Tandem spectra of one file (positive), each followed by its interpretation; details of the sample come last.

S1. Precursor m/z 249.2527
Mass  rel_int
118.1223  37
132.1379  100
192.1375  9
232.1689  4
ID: Small ions: 132.1379 C7H18NO+, 118.1223 C6H16NO+. Eluted at 87.0 min.

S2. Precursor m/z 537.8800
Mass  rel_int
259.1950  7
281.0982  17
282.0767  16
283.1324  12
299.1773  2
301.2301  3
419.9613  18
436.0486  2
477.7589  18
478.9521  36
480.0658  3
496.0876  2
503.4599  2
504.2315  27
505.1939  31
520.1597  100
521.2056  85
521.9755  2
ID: Reads as inorganic or metal-containing ion. This scan alone may not settle the call. Eluted at 87.1 min.

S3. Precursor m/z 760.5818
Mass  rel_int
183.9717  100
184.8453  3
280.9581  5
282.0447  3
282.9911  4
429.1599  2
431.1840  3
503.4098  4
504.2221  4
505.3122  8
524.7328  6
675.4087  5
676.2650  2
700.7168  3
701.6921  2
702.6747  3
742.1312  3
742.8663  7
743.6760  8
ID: Composition C42H83NO8P+; not identified further. This scan alone may not settle the call. Much of the strong signal is not assigned to this ion. Eluted at 87.2 min.

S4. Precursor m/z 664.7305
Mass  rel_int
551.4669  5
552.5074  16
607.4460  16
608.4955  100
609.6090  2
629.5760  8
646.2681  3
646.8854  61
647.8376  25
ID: Reads as inorganic or metal-containing ion. This scan alone may not settle the call. Eluted at 87.3 min.

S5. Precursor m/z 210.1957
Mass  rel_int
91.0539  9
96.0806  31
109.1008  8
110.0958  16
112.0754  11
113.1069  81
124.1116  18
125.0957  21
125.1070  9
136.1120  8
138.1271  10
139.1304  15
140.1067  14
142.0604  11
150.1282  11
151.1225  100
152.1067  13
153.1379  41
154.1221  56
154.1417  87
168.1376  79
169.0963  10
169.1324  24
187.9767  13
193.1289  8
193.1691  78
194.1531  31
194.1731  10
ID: Composition C12H24N3+; not identified further. This scan alone may not settle the call. Eluted at 87.3 min.

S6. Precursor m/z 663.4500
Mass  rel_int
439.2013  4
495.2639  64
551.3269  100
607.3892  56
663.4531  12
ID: [M+H]+ of C42H63O4P, probably Tris(2,4-di-tert-butylphenyl)phosphate, CC(C)(C)c1ccc(OP(=O)(Oc2ccc(C(C)(C)C)cc2C(C)(C)C)Oc2ccc(C(C)(C)C)cc2C(C)(C)C)c(C(C)(C)C)c1. Eluted at 87.3 min.
Possible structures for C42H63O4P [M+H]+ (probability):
  Tris(2,4-di-tert-butylphenyl)phosphate, CC(C)(C)c1ccc(OP(=O)(Oc2ccc(C(C)(C)C)cc2C(C)(C)C)Oc2ccc(C(C)(C)C)cc2C(C)(C)C)c(C(C)(C)C)c1, p=0.80
  tris(3,5-ditert-butylphenyl) phosphate, CC(C)(C)c1cc(OP(=O)(Oc2cc(C(C)(C)C)cc(C(C)(C)C)c2)Oc2cc(C(C)(C)C)cc(C(C)(C)C)c2)cc(C(C)(C)C)c1, p=0.04
  none of these, p=0.16
Peaks:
  663.4531: precursor
  607.3892: C38H56O4P+
  551.3269: C34H48O4P+
  495.2639: C30H40O4P+

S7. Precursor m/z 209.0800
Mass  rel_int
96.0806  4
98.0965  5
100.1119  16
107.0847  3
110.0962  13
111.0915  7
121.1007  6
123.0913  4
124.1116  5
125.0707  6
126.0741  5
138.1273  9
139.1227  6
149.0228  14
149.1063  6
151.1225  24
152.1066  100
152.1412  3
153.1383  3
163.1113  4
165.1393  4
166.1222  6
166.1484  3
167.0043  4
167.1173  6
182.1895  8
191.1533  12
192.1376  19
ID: Tentative composition C11H13O4+. This scan alone may not settle the call. Eluted at 87.4 min.

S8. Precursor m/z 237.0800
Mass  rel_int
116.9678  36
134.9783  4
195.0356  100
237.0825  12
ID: Reads as calcium adduct ion (CaC8H21O3S+). Eluted at 87.5 min.

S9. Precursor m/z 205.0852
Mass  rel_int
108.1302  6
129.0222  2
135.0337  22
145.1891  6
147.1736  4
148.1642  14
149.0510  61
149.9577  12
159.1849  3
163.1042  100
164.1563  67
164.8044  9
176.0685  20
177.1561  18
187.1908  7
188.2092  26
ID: Tentative composition C12H13O3+. This scan alone may not settle the call. Much of the strong signal is not assigned to this ion. Eluted at 87.5 min.

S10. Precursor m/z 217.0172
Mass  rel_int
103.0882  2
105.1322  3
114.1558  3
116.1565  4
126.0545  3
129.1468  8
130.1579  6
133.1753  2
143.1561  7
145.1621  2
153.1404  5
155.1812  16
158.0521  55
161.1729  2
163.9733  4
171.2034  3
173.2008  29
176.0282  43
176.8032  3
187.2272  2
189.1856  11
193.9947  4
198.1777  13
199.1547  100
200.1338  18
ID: Not annotated. Eluted at 87.6 min.

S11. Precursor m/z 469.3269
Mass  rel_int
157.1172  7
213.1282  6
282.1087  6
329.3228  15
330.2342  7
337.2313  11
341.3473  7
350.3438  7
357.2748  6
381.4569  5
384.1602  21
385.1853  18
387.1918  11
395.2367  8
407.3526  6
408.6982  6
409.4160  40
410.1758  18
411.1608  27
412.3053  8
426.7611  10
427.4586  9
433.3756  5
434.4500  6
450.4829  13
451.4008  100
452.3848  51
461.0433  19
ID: Tentative composition C28H46NaO4+. This scan alone may not settle the call. Eluted at 87.7 min.

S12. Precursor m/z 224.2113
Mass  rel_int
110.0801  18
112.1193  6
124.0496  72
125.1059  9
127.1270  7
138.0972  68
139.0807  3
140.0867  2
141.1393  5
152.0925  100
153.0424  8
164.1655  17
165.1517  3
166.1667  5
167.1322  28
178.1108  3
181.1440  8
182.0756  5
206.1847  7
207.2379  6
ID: Composition C13H26N3+; not identified further. This scan alone may not settle the call. Much of the strong signal is not assigned to this ion. Eluted at 87.7 min.

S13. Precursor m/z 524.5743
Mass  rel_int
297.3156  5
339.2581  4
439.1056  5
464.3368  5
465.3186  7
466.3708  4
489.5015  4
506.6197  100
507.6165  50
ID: Tentative composition C35H74NO+. Eluted at 87.8 min.

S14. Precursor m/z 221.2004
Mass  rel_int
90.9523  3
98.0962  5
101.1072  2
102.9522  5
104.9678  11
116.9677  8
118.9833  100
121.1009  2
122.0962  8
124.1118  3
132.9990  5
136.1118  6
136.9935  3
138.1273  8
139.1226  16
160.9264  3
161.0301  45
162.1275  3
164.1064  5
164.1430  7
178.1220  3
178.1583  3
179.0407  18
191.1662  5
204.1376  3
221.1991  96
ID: Tentative composition C14H25N2+. Another ion of the same compound would help confirm this. Eluted at 87.8 min.

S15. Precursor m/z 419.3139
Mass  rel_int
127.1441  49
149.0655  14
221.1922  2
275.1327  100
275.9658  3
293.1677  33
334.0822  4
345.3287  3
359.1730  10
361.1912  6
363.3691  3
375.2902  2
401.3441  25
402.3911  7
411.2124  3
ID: Tentative composition C26H43O4+. This scan alone may not settle the call. Much of the strong signal is not assigned to this ion. Eluted at 87.9 min.

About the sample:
Organism or sample type: Homo sapiens
Acquired on: LTQ Orbitrap Velos
Study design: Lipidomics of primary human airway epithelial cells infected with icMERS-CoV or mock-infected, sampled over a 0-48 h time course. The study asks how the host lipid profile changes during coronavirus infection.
Time: 36 h
Method: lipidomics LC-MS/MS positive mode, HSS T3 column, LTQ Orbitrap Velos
Material: primary human airway epithelial cells
Treatment: mock infection
Dataset: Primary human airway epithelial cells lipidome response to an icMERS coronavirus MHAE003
